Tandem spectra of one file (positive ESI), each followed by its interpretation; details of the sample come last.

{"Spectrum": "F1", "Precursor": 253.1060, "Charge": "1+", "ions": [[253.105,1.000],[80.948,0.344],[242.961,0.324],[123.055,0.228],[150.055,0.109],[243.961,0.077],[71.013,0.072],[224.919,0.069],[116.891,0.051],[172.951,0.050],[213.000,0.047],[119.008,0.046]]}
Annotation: Fragments with one fitting formula: 123.055 C6H7N2O+, 71.013 C3H3O2+. tR 0.3 min.

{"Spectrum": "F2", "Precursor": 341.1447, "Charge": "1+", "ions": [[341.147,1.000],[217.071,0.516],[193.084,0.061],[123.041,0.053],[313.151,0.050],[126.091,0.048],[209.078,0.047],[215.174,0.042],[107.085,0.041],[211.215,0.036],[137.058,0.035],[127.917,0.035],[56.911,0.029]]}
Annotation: Fragments with one fitting formula: 126.091 C7H12NO+, 107.085 C8H11+. tR 3.5 min.

{"Spectrum": "F3", "Precursor": 190.0496, "Charge": "1+", "ions": [[162.055,1.000,"C9H8NO2+ (loss of CO)"],[190.050,0.778,"precursor"],[172.952,0.112],[68.653,0.062],[72.766,0.049],[62.169,0.047]]}
Annotation: C10H8NO3+; most likely C10H7NO3 as [M+H]+. No structure assigned. A better scan would help confirm this. tR 1.2 min.
Candidates for C10H7NO3 [M+H]+, with the chance of each: Kynurenic acid, O=C(O)c1cc(=O)c2ccccc2[nH]1 (44%) | (8-hydroxyquinolin-2-yl) formate, O=COc1ccc2cccc(O)c2n1 (6%) | 4-acetyl-1,3-benzoxazole-2-carbaldehyde, CC(=O)c1cccc2oc(C=O)nc12 (4%) | other (46%)

{"Spectrum": "F4", "Precursor": 301.1186, "Charge": "1+", "ions": [[148.076,1.000,"C9H10NO+"],[255.113,0.431,"C15H15N2O2+ (loss of CH2O2)"],[273.160,0.102],[124.076,0.074,"C7H10NO+"],[227.118,0.074,"C14H15N2O+ (loss of C2H2O3)"],[136.076,0.053,"C8H10NO+"],[135.068,0.045],[231.150,0.038],[227.081,0.035],[241.050,0.032]]}
Annotation: C16H17N2O4+; most likely C16H16N2O4 as [M+H]+. No structure assigned. tR 3.5 min.

{"Spectrum": "F5", "Precursor": 201.1230, "Charge": "1+", "ions": [[201.123,1.000,"precursor"],[178.969,0.292],[142.123,0.175,"C8H16NO+ (loss of CHNO2)"],[86.097,0.144,"C5H12N+"],[183.113,0.126,"C9H15N2O2+ (loss of H2O)"],[183.149,0.121],[142.086,0.102,"C7H12NO2+ (loss of C2H5NO)"],[102.091,0.100,"C5H12NO+ (loss of C4H5NO2)"],[128.070,0.096,"C6H10NO2+ (loss of C3H7NO)"],[157.097,0.082,"C7H13N2O2+ (loss of C2H4O)"],[70.065,0.074,"C4H8N+"],[156.102,0.064,"C8H14NO2+ (loss of CH3NO)"],[184.134,0.063],[84.081,0.057,"C5H10N+"],[86.060,0.047,"C4H8NO+"],[172.952,0.044],[174.054,0.041],[138.091,0.041,"C8H12NO+ (loss of CH5NO2)"],[141.054,0.037,"C7H9O3+ (loss of C2H8N2)"],[155.974,0.036],[156.065,0.035,"C7H10NO3+ (loss of C2H7N)"],[101.059,0.034,"C5H9O2+"]]}
Annotation: Tentative composition C9H17N2O3+. tR 0.4 min.

{"Spectrum": "F6", "Precursor": 327.2011, "Charge": "1+", "ions": [[89.060,1.000,"C4H9O2+ from *CCOCCO"],[133.086,0.597,"C6H13O3+ from *CCOCCOCCO"],[107.049,0.251,"C7H7O+"],[281.081,0.235],[263.070,0.176],[283.096,0.152],[309.075,0.143],[265.086,0.137],[177.112,0.108,"C8H17O4+ from *CCOCCOCCOCCO"],[123.044,0.101,"C7H7O2+"],[291.067,0.094],[121.028,0.092,"C7H5O2+"],[189.054,0.072],[85.083,0.053],[107.070,0.052,"C4H11O3+ from *OCCOCCO"],[92.064,0.050]]}
Annotation: Likely heptaethylene glycol, OCCOCCOCCOCCOCCOCCOCCO (C14H30O8, [M+H]+). Likely class: Organooxygen compounds. tR 2.2 min.
Candidates for C14H30O8 [M+H]+, with the chance of each: heptaethylene glycol, OCCOCCOCCOCCOCCOCCOCCO (84%) | other (16%)

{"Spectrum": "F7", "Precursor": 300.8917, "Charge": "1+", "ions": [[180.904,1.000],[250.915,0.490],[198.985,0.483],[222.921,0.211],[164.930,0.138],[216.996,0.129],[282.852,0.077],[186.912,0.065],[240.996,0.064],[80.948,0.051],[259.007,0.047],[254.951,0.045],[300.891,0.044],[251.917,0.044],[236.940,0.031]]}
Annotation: Reads as inorganic or metal-containing ion. tR 0.3 min.

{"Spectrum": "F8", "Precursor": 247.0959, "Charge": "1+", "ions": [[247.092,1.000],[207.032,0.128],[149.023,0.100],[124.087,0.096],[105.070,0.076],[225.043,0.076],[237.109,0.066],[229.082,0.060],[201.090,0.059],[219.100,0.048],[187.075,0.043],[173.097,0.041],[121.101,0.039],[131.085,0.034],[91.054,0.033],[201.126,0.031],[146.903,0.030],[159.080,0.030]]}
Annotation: Neutral losses: CO to 219.100, CH2O2 to 201.090, C2H4O2 to 187.075. Fragments with one fitting formula: 131.085 C10H11+, 124.087 C6H10N3+, 121.101 C9H13+, 105.070 C8H9+, 91.054 C7H7+. Possible markers: 91.054 (benzyl or tropylium). tR 3.6 min.

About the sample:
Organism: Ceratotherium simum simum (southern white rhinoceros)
MS platform: Q Exactive
Method: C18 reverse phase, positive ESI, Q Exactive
Material: feces
Health: healthy
Sex: male
Extract: methanol-water (1:1)
Study: SD Zoo - Rhino fecal samples 2019
Keywords: Rhino, fecal
